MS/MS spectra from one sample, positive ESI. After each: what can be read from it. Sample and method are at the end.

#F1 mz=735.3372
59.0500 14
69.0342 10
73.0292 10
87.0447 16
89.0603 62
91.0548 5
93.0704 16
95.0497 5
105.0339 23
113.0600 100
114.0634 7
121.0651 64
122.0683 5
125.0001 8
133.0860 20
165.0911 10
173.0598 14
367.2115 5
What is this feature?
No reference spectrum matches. Formula: undetermined. Small ions: 121.0651 C8H9O+, 113.0600 C6H9O2+, 95.0497 C6H7O+, 93.0704 C7H9+, 91.0548 C7H7+, 89.0603 C4H9O2+, 87.0447 C4H7O2+, 73.0292 C3H5O2+, 69.0342 C4H5O+, 59.0500 C3H7O+. Observed at 1005 s.

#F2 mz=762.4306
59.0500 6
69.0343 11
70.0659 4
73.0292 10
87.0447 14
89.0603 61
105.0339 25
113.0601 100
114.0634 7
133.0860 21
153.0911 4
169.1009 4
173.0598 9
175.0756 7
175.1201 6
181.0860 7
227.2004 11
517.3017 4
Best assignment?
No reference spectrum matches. Formula: undetermined. Small ions: 113.0601 C6H9O2+, 89.0603 C4H9O2+, 87.0447 C4H7O2+, 73.0292 C3H5O2+, 69.0343 C4H5O+, 59.0500 C3H7O+. Observed at 1005 s.

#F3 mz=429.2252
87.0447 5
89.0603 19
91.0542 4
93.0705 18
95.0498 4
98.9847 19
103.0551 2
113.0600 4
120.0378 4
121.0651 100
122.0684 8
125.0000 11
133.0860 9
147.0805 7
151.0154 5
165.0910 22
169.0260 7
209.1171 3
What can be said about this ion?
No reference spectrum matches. Formula: undetermined. Small ions: 121.0651 C8H9O+, 93.0705 C7H9+, 89.0603 C4H9O2+, 87.0447 C4H7O2+. Observed at 1006 s.

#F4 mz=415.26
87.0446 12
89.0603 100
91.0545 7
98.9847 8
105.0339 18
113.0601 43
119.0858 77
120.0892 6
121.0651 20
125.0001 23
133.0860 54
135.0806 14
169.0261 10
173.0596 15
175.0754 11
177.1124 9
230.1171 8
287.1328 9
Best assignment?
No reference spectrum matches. Formula: undetermined. Small ions: 135.0806 C9H11O+, 121.0651 C8H9O+, 119.0858 C9H11+, 113.0601 C6H9O2+, 91.0545 C7H7+, 89.0603 C4H9O2+, 87.0446 C4H7O2+. Observed at 999 s.

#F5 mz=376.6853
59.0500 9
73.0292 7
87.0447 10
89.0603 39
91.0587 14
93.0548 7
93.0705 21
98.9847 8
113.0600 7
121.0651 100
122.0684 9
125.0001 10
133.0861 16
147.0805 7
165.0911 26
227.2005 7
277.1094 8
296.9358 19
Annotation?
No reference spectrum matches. Formula: undetermined. Small ions: 121.0651 C8H9O+, 113.0600 C6H9O2+, 93.0705 C7H9+, 93.0548 C3H9O3+, 89.0603 C4H9O2+, 87.0447 C4H7O2+, 73.0292 C3H5O2+, 59.0500 C3H7O+. Observed at 1008 s.

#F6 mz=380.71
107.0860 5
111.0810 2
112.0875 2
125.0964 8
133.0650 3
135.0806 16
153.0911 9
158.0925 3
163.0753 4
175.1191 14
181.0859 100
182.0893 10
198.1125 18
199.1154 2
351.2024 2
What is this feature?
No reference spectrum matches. Formula: undetermined. Small ions: 125.0964 C8H13O+, 107.0860 C8H11+. Observed at 996 s.

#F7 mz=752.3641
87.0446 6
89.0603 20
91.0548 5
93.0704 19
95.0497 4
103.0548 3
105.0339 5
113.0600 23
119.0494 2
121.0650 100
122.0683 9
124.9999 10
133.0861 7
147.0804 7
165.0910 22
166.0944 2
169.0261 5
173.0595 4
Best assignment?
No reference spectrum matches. Formula: undetermined. Small ions: 121.0650 C8H9O+, 113.0600 C6H9O2+, 93.0704 C7H9+, 91.0548 C7H7+, 89.0603 C4H9O2+, 87.0446 C4H7O2+. Observed at 1009 s.

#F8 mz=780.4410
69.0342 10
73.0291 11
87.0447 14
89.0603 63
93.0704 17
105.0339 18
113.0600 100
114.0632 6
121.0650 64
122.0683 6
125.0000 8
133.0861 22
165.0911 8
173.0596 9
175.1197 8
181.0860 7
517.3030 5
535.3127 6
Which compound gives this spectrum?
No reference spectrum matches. Formula: undetermined. Small ions: 121.0650 C8H9O+, 113.0600 C6H9O2+, 93.0704 C7H9+, 89.0603 C4H9O2+, 87.0447 C4H7O2+, 73.0291 C3H5O2+, 69.0342 C4H5O+. Observed at 1003 s.

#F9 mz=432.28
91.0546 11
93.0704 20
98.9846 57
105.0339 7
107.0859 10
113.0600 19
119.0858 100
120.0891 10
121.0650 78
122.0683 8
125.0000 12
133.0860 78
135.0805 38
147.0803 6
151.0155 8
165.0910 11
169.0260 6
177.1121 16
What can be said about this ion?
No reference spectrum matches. Formula: undetermined. Small ions: 121.0650 C8H9O+, 119.0858 C9H11+, 113.0600 C6H9O2+, 107.0859 C8H11+, 93.0704 C7H9+, 91.0546 C7H7+. Observed at 1007 s.

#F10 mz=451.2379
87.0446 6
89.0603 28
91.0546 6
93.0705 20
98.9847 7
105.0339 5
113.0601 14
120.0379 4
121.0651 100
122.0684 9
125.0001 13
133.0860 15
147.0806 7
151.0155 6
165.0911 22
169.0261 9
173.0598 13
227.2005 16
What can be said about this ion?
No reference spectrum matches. Formula: undetermined. Small ions: 121.0651 C8H9O+, 113.0601 C6H9O2+, 93.0705 C7H9+, 91.0546 C7H7+, 89.0603 C4H9O2+, 87.0446 C4H7O2+. Observed at 1007 s.

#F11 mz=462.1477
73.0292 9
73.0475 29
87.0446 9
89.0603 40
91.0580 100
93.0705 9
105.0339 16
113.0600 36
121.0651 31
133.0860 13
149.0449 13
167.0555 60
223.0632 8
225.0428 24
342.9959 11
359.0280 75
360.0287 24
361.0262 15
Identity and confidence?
Reads as siloxane background ion. Observed at 1003 s.

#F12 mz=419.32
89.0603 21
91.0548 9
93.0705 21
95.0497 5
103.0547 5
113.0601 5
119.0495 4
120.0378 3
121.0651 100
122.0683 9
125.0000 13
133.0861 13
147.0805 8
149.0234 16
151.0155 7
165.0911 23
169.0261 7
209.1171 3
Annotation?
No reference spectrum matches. Formula: undetermined. Small ions: 121.0651 C8H9O+, 113.0601 C6H9O2+, 103.0547 C8H7+, 95.0497 C6H7O+, 93.0705 C7H9+, 91.0548 C7H7+, 89.0603 C4H9O2+. Observed at 1006 s.

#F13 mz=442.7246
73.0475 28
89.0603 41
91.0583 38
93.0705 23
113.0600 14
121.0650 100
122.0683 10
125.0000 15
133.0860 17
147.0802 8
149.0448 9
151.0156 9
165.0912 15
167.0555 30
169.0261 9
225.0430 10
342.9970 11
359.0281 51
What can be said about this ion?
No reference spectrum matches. Formula: undetermined. Small ions: 121.0650 C8H9O+, 113.0600 C6H9O2+, 93.0705 C7H9+, 89.0603 C4H9O2+. Observed at 1007 s.

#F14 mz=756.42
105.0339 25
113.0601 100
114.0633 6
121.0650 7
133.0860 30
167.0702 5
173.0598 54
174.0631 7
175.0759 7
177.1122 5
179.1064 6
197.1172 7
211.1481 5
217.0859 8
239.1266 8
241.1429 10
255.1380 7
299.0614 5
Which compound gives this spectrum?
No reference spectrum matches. Formula: undetermined. Small ions: 121.0650 C8H9O+, 113.0601 C6H9O2+. Observed at 1002 s.

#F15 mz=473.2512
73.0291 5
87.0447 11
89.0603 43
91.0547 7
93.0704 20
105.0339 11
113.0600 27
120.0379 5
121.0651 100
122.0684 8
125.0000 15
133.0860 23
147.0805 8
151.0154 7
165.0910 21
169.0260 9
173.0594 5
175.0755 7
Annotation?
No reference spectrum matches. Formula: undetermined. Small ions: 121.0651 C8H9O+, 113.0600 C6H9O2+, 93.0704 C7H9+, 91.0547 C7H7+, 89.0603 C4H9O2+, 87.0447 C4H7O2+, 73.0291 C3H5O2+. Observed at 1003 s.

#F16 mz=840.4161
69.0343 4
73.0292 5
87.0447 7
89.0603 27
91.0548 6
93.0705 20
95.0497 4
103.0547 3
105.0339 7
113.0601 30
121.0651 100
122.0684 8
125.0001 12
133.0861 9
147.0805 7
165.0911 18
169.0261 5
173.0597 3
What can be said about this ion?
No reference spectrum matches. Formula: undetermined. Small ions: 121.0651 C8H9O+, 113.0601 C6H9O2+, 93.0705 C7H9+, 91.0548 C7H7+, 89.0603 C4H9O2+, 87.0447 C4H7O2+. Observed at 1007 s.

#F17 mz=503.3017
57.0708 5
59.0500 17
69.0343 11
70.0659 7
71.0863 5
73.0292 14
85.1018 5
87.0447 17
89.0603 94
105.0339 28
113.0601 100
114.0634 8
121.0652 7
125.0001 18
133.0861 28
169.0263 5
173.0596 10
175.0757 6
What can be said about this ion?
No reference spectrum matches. Formula: undetermined. Small ions: 121.0652 C8H9O+, 113.0601 C6H9O2+, 89.0603 C4H9O2+, 87.0447 C4H7O2+, 85.1018 C6H13+, 73.0292 C3H5O2+, 71.0863 C5H11+, 70.0659 C4H8N+, 69.0343 C4H5O+, 59.0500 C3H7O+. Observed at 1002 s.

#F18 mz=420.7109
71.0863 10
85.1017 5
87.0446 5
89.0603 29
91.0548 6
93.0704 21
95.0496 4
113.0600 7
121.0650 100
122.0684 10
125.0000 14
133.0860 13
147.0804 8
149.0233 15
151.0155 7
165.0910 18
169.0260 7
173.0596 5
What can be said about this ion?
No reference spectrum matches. Formula: undetermined. Small ions: 121.0650 C8H9O+, 113.0600 C6H9O2+, 93.0704 C7H9+, 91.0548 C7H7+, 89.0603 C4H9O2+, 87.0446 C4H7O2+, 71.0863 C5H11+. Observed at 1000 s.

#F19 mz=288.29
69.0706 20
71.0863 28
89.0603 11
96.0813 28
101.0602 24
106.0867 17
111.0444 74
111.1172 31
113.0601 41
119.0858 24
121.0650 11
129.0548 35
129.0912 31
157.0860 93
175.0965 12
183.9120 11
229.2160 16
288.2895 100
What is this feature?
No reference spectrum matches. Formula: undetermined. Small ions: 106.0867 C4H12NO2+, 89.0603 C4H9O2+, 71.0863 C5H11+, 69.0706 C5H9+. Observed at 1008 s.

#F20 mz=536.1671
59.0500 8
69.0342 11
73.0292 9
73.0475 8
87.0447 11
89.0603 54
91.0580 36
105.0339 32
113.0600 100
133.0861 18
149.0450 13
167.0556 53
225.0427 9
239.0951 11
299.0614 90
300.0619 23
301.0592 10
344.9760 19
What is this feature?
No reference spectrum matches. Formula: undetermined. Small ions: 149.0450 C5H9O5+, 113.0600 C6H9O2+, 89.0603 C4H9O2+, 87.0447 C4H7O2+, 73.0292 C3H5O2+, 69.0342 C4H5O+, 59.0500 C3H7O+. Observed at 1003 s.

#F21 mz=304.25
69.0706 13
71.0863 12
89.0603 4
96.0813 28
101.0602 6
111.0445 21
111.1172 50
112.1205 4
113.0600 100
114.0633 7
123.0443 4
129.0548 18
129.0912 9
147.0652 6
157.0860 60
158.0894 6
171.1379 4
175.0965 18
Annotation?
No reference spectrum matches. Formula: undetermined. Small ions: 129.0912 C7H13O2+, 111.1172 C8H15+, 101.0602 C5H9O2+, 96.0813 C6H10N+, 71.0863 C5H11+, 69.0706 C5H9+. Observed at 1005 s.

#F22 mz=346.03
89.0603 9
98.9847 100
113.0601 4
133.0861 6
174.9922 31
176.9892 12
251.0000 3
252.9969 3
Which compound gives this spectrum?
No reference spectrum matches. Formula: undetermined. Small ions: 89.0603 C4H9O2+. Observed at 1004 s.

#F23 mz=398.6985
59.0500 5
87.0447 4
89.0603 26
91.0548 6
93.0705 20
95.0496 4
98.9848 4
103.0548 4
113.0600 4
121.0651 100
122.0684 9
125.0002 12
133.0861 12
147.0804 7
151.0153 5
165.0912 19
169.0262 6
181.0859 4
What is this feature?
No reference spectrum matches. Formula: undetermined. Small ions: 121.0651 C8H9O+, 93.0705 C7H9+, 91.0548 C7H7+, 89.0603 C4H9O2+. Observed at 1006 s.

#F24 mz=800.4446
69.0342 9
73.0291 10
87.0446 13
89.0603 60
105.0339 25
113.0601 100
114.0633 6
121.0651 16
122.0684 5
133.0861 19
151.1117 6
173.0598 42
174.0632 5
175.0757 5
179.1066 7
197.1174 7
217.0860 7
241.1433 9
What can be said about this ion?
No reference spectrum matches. Formula: undetermined. Small ions: 121.0651 C8H9O+, 113.0601 C6H9O2+, 89.0603 C4H9O2+, 87.0446 C4H7O2+, 73.0291 C3H5O2+, 69.0342 C4H5O+. Observed at 1004 s.

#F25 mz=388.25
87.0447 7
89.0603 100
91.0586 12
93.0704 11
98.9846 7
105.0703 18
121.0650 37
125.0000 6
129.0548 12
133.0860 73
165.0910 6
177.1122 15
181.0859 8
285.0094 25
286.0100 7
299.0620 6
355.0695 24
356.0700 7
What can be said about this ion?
Reads as magnesium adduct ion (MgC14H37N4O5Na+). Observed at 1007 s.

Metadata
Sample origin: Theonella swinhoei
Instrument: Q Exactive
Study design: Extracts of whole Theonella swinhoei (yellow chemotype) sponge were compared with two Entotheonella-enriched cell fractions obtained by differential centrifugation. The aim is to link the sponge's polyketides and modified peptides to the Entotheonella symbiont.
Strain: yellow chemotype
Material: whole sponge
Dataset: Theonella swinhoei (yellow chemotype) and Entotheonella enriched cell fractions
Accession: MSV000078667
